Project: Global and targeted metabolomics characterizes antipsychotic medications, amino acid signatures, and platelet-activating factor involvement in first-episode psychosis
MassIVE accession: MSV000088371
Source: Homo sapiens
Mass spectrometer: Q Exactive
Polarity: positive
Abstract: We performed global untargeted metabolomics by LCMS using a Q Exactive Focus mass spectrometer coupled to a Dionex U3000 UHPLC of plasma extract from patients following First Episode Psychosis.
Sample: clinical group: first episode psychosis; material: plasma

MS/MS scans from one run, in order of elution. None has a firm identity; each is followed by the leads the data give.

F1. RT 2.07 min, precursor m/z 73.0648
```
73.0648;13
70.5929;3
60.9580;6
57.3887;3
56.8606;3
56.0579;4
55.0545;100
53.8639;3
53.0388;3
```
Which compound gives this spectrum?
Likely formula C4H8O ([M+H]+, ion C4H9O+).
Peak formulas, by exact mass: 73.0648 C4H9O+ (precursor) | 55.0545 C4H7+
Ranked candidates for C4H8O [M+H]+: Tetrahydrofuran, C1CCOC1 0.34 | Butanone, CCC(C)=O 0.08 | 2-methylpropanal, CC(C)C=O 0.06 | Cyclobutanol, OC1CCC1 0.03 | not listed 0.49

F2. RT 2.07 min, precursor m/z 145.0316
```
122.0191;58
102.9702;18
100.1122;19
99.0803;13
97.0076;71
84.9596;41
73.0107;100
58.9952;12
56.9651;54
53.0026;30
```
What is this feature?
Composition C6H9O2S+; not identified further. This ion alone may not settle the call. Much of the strong signal is not assigned to this ion.

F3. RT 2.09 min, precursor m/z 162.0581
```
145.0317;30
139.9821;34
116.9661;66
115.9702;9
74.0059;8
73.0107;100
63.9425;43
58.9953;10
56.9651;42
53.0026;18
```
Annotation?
Composition C6H12NO2S+; not identified further. Much of the strong signal is not assigned to this ion.

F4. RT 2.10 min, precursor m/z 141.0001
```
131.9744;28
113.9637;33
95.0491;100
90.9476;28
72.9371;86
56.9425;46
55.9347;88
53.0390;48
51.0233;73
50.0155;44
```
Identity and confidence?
Composition C6H5O2S+; not identified further. May be an in-source fragment. Much of the strong signal is not assigned to this ion.

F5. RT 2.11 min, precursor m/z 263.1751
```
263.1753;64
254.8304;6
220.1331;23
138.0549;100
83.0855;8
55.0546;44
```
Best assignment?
Best ion formula, uncertain: C15H23N2O2+.
Peak formulas, by exact mass: 263.1753 C15H23N2O2+ (precursor) | 220.1331 C13H18NO2+ | 138.0549 C7H8NO2+ | 83.0855 C6H11+ | 55.0546 C4H7+
Ranked candidates for C15H22N2O2 [M+H]+: 4-(2-aminoethoxy)-N-cyclohexylbenzamide, NCCOc1ccc(C(=O)NC2CCCCC2)cc1 0.10 | not listed 0.90

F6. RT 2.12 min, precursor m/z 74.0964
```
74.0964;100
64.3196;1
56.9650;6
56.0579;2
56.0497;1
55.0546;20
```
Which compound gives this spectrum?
Best ion formula, uncertain: C4H12N+.

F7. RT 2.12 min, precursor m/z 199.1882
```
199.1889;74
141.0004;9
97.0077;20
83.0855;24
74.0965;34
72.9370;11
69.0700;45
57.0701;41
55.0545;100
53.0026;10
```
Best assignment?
By mass alone: 74.0965 C4H12N+.

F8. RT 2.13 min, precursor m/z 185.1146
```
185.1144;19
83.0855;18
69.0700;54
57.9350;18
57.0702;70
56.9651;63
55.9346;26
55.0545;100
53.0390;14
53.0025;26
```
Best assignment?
By mass alone: 57.0702 C4H9+.

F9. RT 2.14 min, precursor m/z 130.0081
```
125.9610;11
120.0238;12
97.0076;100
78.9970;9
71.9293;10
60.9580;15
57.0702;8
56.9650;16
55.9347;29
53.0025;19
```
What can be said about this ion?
Reads as inorganic or metal-containing ion.

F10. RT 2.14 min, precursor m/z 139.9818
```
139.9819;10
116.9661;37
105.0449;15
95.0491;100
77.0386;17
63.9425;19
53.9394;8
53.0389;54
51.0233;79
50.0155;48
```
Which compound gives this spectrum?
Unassigned.

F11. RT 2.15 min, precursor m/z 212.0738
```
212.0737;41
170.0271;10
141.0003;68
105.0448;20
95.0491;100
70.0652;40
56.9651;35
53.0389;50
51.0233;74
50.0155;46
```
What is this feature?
Best ion formula, uncertain: C10H14NO2S+.
Peak formulas, by exact mass: 212.0737 C10H14NO2S+ (precursor) | 170.0271 C7H8NO2S+ | 141.0003 C6H5O2S+ | 95.0491 C6H7O+ | 70.0652 C4H8N+ | 53.0389 C4H5+ | 51.0233 C4H3+ | 50.0155 C4H2+•
Ranked candidates for C10H13NO2S [M+H]+: 1-(benzenesulfonyl)pyrrolidine, O=S(=O)(c1ccccc1)N1CCCC1 0.44 | not listed 0.56

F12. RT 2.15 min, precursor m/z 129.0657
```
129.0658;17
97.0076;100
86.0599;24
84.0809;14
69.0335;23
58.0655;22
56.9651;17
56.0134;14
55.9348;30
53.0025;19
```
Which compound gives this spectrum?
Composition C5H9N2O2+; not identified further. Much of the strong signal is not assigned to this ion.

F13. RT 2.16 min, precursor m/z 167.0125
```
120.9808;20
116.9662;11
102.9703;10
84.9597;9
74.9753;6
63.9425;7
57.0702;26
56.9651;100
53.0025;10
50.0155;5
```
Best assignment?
Reads as inorganic or metal-containing ion.

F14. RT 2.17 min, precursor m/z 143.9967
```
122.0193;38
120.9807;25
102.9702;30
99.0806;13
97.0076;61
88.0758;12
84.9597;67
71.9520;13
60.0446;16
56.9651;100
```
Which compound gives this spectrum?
Unknown.

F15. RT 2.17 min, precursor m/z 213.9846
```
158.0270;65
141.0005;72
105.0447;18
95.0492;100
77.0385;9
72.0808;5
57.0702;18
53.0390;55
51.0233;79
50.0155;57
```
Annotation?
No confident match or formula.

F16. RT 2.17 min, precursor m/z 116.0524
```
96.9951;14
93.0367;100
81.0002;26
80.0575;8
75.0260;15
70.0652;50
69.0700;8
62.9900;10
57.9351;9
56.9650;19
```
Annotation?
Likely aluminium adduct ion: AlC3H9N2O+. A better scan would help confirm this.

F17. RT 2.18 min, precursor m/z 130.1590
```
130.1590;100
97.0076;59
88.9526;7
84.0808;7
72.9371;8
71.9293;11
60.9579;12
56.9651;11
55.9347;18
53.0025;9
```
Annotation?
Best ion formula, uncertain: C8H20N+. This spectrum alone may not be enough to confirm it. Much of the strong signal is not assigned to this ion.

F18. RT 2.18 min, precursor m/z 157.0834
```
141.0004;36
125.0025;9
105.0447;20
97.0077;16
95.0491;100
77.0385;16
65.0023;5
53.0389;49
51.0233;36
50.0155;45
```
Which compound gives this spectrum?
Best ion formula, uncertain: C6H14NaO3+. This spectrum alone may not be enough to confirm it.

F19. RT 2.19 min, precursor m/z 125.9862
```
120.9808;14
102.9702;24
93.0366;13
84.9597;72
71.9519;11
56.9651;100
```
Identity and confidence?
Reads as inorganic or metal-containing ion.

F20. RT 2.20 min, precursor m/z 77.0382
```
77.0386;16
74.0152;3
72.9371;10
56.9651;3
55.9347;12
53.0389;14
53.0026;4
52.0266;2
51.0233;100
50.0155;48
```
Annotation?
[M+H-H2O]+ of C6H6O; best candidate, uncertain: Phenol, Oc1ccccc1.
Peak formulas, by exact mass: 77.0386 C6H5+ (precursor) | 51.0233 C4H3+ | 50.0155 C4H2+•
Ranked candidates for C6H6O [M+H-H2O]+: Phenol, Oc1ccccc1 0.68 | not listed 0.32

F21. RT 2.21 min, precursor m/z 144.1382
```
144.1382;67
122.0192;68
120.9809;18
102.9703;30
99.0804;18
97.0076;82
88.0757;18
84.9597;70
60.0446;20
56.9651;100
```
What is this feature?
Best ion formula, uncertain: C8H18NO+. This spectrum alone may not be enough to confirm it. Much of the strong signal is not assigned to this ion.

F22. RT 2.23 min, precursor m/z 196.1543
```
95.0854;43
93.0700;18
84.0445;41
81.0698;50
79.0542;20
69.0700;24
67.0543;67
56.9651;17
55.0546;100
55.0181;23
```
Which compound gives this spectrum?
No confident match or formula.

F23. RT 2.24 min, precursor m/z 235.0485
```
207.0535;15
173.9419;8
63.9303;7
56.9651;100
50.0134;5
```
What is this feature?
Reads as inorganic or metal-containing ion.

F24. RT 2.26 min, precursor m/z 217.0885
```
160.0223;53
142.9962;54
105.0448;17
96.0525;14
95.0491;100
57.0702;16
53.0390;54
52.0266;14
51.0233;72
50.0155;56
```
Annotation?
By mass alone: 95.0491 C6H7O+, 57.0702 C4H9+, 53.0390 C4H5+, 51.0233 C4H3+. Tentative formulas, best first: C10H17O3S+, score 0.19.

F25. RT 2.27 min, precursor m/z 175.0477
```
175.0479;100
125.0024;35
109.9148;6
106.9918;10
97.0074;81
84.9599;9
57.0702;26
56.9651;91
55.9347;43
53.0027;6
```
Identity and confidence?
Composition C7H8N2NaO2+; not identified further. This ion alone may not settle the call. Much of the strong signal is not assigned to this ion.

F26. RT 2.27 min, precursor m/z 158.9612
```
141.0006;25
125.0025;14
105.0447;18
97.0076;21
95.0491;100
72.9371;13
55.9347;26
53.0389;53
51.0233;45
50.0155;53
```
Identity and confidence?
Likely iron adduct ion: FeC3H5NO3+. A better scan would help confirm this.

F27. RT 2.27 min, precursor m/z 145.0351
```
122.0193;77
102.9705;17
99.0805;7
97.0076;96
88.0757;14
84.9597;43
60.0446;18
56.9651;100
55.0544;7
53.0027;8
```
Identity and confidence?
No annotation.

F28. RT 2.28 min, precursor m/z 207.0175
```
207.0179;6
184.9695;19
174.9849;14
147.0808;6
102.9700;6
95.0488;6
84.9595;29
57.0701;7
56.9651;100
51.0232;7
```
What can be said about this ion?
Likely calcium adduct ion: CaC5H11O6+.

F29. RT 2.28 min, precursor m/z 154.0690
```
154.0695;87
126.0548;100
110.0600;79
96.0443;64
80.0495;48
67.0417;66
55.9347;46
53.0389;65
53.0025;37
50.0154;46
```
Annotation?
[M+H]+ of C7H8N2O2, probably N1-Methyl-2-pyridone-5-carboxamide, Cn1cc(C(N)=O)ccc1=O. What was isolated is the M+1 isotope of that ion.

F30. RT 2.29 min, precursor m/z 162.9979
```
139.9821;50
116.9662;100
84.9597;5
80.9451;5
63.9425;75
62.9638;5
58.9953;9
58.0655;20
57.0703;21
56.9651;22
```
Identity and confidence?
Reads as inorganic or metal-containing ion.

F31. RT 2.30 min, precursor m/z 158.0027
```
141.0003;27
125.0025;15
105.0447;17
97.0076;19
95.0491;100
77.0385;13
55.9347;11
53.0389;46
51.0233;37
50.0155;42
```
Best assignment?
By mass alone: 51.0233 C4H3+.

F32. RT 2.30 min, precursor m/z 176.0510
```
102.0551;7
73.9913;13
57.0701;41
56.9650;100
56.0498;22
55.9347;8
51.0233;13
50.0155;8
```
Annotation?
By mass alone: 57.0701 C4H9+, 56.0498 C3H6N+, 51.0233 C4H3+.

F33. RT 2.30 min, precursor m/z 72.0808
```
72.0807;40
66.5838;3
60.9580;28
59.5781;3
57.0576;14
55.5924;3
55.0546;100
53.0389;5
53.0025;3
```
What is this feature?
Composition C4H10N+; not identified further.
Peak formulas, by exact mass: 72.0807 C4H10N+ (precursor) | 55.0546 C4H7+

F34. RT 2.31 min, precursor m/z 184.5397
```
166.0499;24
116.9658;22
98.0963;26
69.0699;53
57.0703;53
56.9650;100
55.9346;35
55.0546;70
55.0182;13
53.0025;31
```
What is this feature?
Not annotated.
